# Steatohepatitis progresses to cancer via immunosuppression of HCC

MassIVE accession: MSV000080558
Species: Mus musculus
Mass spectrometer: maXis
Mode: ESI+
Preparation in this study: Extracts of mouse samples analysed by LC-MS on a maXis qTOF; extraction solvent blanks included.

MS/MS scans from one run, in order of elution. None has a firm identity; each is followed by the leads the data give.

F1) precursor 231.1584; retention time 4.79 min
(231.159 200) precursor; (213.158 97); (204.100 280); (198.149 75); (186.151 140); (185.153 999) C11H21O2+ (CH2O2 lost); (168.146 171); (167.142 698) C11H19O+ (CH2O2 + H2O lost); (162.095 72); (161.084 92); (161.010 63); (149.133 123) C11H17+ (CH6O4 lost); (129.088 72); (125.133 65) C9H17+; (125.102 65); (123.118 159) C9H15+; (115.078 84); (109.100 58) C8H13+
ID: Ion C12H23O4+, likely [M+H]+ of C12H22O4; structure open. This scan alone may not settle the call. Confidence 0.92.

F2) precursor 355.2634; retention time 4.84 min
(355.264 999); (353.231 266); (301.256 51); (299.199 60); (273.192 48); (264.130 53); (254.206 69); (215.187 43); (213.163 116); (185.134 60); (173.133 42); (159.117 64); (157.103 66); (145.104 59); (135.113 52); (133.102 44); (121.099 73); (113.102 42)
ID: Ion formula probably C24H35O2+. Possibly formed in the source.

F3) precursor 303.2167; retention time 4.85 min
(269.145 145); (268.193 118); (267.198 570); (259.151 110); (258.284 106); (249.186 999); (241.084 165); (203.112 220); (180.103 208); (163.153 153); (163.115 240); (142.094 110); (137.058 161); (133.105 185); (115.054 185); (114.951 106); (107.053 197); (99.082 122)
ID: Ion formula probably C16H31O5+.

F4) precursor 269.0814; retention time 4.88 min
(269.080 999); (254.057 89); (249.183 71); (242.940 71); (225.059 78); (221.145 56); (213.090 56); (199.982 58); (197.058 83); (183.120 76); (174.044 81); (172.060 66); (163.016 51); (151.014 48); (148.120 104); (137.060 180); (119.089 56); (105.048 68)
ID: Ion formula probably C16H13O4+. This scan alone may not settle the call.

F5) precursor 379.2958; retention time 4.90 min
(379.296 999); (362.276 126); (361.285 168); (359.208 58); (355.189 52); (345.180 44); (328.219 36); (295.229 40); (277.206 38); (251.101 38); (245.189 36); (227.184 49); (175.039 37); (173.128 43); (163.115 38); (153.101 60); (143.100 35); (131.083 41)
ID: Ion formula probably C22H39N2O3+. This scan alone may not settle the call.

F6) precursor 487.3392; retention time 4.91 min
(471.311 741) C29H43O5+ (CH4 lost); (469.328 999) C30H45O4+ (H2O lost); (453.302 607) C29H41O4+ (CH6O lost); (451.313 610); (441.294 405); (435.294 426); (409.265 285); (261.157 329); (217.159 573) C15H21O+; (199.151 473); (193.160 348) C13H21O+; (185.131 298) C14H17+; (175.144 282); (173.132 519) C13H17+; (159.117 352) C12H15+; (145.102 285) C11H13+; (133.102 275) C10H13+; (107.085 282) C8H11+
ID: Ion formula probably C30H47O5+. Confidence 0.61.

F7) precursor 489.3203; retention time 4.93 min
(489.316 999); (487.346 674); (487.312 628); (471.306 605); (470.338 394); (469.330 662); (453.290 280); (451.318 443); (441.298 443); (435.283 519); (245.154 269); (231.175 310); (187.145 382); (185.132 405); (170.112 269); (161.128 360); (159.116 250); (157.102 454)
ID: Ion formula probably C29H45O6+. This scan alone may not settle the call.

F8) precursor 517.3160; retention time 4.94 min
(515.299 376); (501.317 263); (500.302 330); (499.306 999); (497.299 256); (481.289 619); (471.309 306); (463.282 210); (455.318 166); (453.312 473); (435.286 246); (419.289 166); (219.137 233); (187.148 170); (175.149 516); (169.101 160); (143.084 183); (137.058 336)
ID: Ion formula probably C30H45O7+.

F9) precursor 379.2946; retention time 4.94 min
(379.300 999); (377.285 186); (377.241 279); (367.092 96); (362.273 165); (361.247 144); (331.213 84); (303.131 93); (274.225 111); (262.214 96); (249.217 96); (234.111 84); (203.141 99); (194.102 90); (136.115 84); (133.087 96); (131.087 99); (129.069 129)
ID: Ion formula probably C22H39N2O3+. This scan alone may not settle the call.

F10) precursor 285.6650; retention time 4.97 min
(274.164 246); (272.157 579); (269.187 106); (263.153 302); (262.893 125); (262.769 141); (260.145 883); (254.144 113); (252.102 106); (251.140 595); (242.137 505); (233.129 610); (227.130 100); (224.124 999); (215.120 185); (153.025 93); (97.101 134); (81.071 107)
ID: Fragments with one fitting formula: 81.071 C6H9+.

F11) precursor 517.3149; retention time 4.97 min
(517.314 447) precursor; (501.319 331); (500.309 306); (499.307 999) C30H43O6+ (H2O lost); (481.287 480); (456.317 230); (455.316 957) C29H43O4+ (CH2O3 lost); (453.301 201) C29H41O4+ (CH2O2 + H2O lost); (437.303 197) C29H41O3+ (CH4O4 lost); (425.303 180) C28H41O3+ (C2H4O4 lost); (221.157 422); (215.141 168) C15H19O+; (199.145 190); (193.158 163) C13H21O+; (183.117 192) C14H15+; (173.132 180) C13H17+; (143.087 186) C11H11+; (121.103 182)
ID: Ion formula probably C30H45O7+. Confidence 0.83.

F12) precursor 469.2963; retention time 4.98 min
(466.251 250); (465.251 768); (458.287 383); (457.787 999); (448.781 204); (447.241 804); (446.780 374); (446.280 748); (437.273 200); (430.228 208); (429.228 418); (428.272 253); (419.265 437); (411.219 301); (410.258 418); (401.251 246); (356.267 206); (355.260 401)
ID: Ion formula C29H41O5+; adduct and structure open. Another ion of the same compound would help confirm this. Some main peaks are unassigned, so the spectrum may be mixed.

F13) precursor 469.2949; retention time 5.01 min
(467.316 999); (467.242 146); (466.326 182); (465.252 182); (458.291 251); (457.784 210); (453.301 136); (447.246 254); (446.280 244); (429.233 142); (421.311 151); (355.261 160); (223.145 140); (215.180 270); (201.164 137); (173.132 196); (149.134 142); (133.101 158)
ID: Ion formula C29H41O5+; adduct and structure open. Another ion of the same compound would help confirm this. Some main peaks are unassigned, so the spectrum may be mixed.

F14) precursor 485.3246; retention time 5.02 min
(485.327 814); (469.298 382) C29H41O5+ (CH4 lost); (468.321 253); (467.315 999) C30H43O4+ (H2O lost); (441.299 442) C28H41O4+ (C2H4O lost); (219.171 281); (207.174 305) C14H23O+; (201.163 311) C15H21+; (187.145 252); (185.133 262) C14H17+; (175.150 315); (173.134 527) C13H17+; (161.131 299) C12H17+; (159.117 353) C12H15+; (149.095 390) C10H13O+; (133.103 292) C10H13+; (119.086 255) C9H11+; (111.080 384) C7H11O+
ID: Ion C30H45O5+, likely [M+H]+ of C30H44O5; structure open. Confidence 0.79.

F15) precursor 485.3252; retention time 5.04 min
(485.323 803) precursor; (469.298 489) C29H41O5+ (CH4 lost); (468.324 270); (467.313 999) C30H43O4+ (H2O lost); (455.311 339) C29H43O4+ (CH2O lost); (441.297 434) C28H41O4+ (C2H4O lost); (439.320 314) C29H43O3+ (CH2O2 lost); (219.175 390) C15H23O+; (201.163 499) C15H21+; (189.166 282) C14H21+; (175.146 247); (173.130 567); (161.134 270) C12H17+; (159.117 598) C12H15+; (149.099 443); (147.117 373) C11H15+; (145.103 329); (111.081 504) C7H11O+
ID: Ion C30H45O5+, likely [M+H]+ of C30H44O5; structure open. Confidence 0.78.

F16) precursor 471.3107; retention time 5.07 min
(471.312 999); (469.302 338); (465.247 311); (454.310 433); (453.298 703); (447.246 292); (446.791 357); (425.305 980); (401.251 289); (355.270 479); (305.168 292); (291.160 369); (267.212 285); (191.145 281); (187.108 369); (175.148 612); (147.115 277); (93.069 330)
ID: Ion formula probably C29H43O5+.

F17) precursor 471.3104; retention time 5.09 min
(471.310 648) precursor; (454.307 163); (453.299 915) C29H41O4+ (H2O lost); (442.301 110); (441.300 411) C28H41O4+ (CH2O lost); (426.309 160); (425.305 999) C28H41O3+ (CH2O2 lost); (407.294 391) C28H39O2+ (CH2O2 + H2O lost); (259.167 104) C17H23O2+; (207.174 127) C14H23O+; (191.144 130) C13H19O+; (189.164 112) C14H21+; (187.149 319) C14H19+; (175.149 159) C13H19+; (173.131 132) C13H17+; (163.148 169) C12H19+; (159.117 124) C12H15+; (95.085 107) C7H11+
ID: Ion C29H43O5+, likely [M+H]+ of C29H42O5; structure open. Confidence 0.90.

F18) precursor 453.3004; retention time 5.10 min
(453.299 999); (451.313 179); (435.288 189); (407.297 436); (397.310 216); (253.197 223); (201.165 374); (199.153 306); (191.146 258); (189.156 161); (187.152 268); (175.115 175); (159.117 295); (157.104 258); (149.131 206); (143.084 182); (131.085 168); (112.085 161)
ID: Ion formula probably C29H41O4+. Some main peaks are unassigned, so the spectrum may be mixed.

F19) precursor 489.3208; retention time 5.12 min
(489.320 999) precursor; (487.296 509); (471.304 547); (469.300 514); (453.300 785) C29H41O4+ (2 H2O lost); (425.301 633) C28H41O3+ (CH2O2 + H2O lost); (407.294 680) C28H39O2+ (CH6O4 lost); (193.157 590) C13H21O+; (191.145 799) C13H19O+; (187.147 942) C14H19+; (185.134 452) C14H17+; (175.150 999) C13H19+; (173.134 457) C13H17+; (161.133 728) C12H17+; (159.118 709) C12H15+; (149.132 466) C11H17+; (149.096 571) C10H13O+; (121.102 490) C9H13+
ID: Ion C29H45O6+, likely [M+H]+ of C29H44O6; structure open. Confidence 0.72.
Chance of each structure for C29H44O6 [M+H]+: CC1(C)CCC2(C(=O)O)CCC3=C(CCC4C3(C)CCC3C4(C)CC(O)C(O)C3(C)C(=O)O)C2C1, p=0.29 | CC1CCC2(C(=O)O)CCC3(C)C(=CCC4C5CCC(O)C(C)(C(=O)O)C5CCC43C)C2C1(C)O, p=0.03 | not listed, p=0.68

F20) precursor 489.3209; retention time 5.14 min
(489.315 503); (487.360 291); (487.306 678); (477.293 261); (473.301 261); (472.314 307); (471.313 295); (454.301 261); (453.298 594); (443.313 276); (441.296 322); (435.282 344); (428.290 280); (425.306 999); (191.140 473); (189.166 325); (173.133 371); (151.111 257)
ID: Losses from the precursor: H2O to 471.313, 2 H2O to 453.298, CH2O2 to 443.313, CH2O2 + H2O to 425.306.

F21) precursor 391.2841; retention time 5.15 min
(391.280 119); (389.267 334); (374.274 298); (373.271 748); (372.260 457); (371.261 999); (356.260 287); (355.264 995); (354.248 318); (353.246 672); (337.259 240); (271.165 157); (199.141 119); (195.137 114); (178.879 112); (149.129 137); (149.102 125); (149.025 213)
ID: Ion formula C24H39O4+; adduct and structure open.

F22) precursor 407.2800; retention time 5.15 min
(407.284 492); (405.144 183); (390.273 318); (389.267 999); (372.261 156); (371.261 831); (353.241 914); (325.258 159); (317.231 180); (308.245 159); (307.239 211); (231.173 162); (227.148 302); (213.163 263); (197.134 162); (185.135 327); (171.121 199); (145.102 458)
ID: Ion formula C24H39O5+; adduct and structure open.

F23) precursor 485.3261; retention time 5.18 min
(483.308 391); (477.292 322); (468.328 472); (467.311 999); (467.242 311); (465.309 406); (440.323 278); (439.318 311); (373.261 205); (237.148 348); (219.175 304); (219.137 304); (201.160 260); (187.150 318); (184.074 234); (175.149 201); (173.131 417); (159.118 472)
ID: Ranked ion formulas (unconfirmed): C30H45O5+ (score 0.63, explains 72%). If C30H45O5+: fragments: 467.311 C30H43O4+, 439.318 C29H43O3+, 237.148 C14H21O3+, 219.175 C15H23O+, 219.137 C14H19O2+, 187.150 C14H19+, 175.149 C13H19+, 173.131 C13H17+, 159.118 C12H15+. Losses from the precursor: CH2O2 to 439.318.

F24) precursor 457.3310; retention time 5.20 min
(457.332 999) precursor; (455.296 181); (440.323 203); (439.322 589) C29H43O3+ (H2O lost); (421.306 197) C29H41O2+ (2 H2O lost); (411.315 191); (221.191 288) C15H25O+; (219.175 234) C15H23O+; (205.158 661) C14H21O+; (203.181 232) C15H23+; (193.160 240) C13H21O+; (191.142 192) C13H19O+; (187.149 226) C14H19+; (175.148 288) C13H19+; (173.133 209) C13H17+; (133.102 197) C10H13+; (131.086 232) C10H11+; (95.086 172) C7H11+
ID: Ion C29H45O4+, likely [M+H]+ of C29H44O4; structure open. Confidence 0.73.

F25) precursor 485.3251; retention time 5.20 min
(485.323 828) precursor; (483.281 192); (468.316 223); (467.317 999) C30H43O4+ (H2O lost); (439.318 169) C29H43O3+ (CH2O2 lost); (219.175 165) C15H23O+; (203.149 130); (201.160 287); (200.149 151); (189.165 155) C14H21+; (185.131 167) C14H17+; (175.148 244) C13H19+; (173.133 324) C13H17+; (161.133 264) C12H17+; (159.120 134); (147.117 221) C11H15+; (135.117 186) C10H15+; (111.077 388)
ID: Ion formula probably C30H45O5+. Confidence 0.88.
